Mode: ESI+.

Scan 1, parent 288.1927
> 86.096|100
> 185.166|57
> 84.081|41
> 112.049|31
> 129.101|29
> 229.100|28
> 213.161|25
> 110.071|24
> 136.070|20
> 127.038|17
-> Tentative composition C13H26N3O4+. This scan alone may not settle the call. Confidence 0.71. It comes off at 0.8 min.
Peak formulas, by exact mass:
m/z 84.081 C5H10N+
m/z 86.096 C5H12N+
m/z 110.071 C5H8N3+
m/z 127.038 C4H5N3O2+•
m/z 129.101 C6H13N2O+
m/z 185.166 C10H21N2O+
m/z 213.161 C11H21N2O2+ (C2H5NO2 lost)

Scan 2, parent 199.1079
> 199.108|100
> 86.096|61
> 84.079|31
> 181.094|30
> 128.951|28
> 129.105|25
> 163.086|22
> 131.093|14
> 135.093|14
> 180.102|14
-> Tentative composition C9H15N2O3+. It comes off at 0.9 min.

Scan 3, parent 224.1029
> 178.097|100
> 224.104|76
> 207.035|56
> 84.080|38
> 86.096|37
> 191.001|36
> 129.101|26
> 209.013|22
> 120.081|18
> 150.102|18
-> C10H14N3O3+; most likely C10H13N3O3 as [M+H]+. No structure assigned. It comes off at 0.8 min.

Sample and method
Organism or sample type: Eggerthella lenta
Acquired on: maXis
Preparation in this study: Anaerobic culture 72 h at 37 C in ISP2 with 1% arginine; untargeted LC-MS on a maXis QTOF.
Strain: CC75D52
Time: 72 h
Method: maXis
Setting: anaerobic, 37 C
Medium: ISP2 with 1% arginine
Project: UCSF E lenta cultures of 30 isolates
Keywords: culture
Accession: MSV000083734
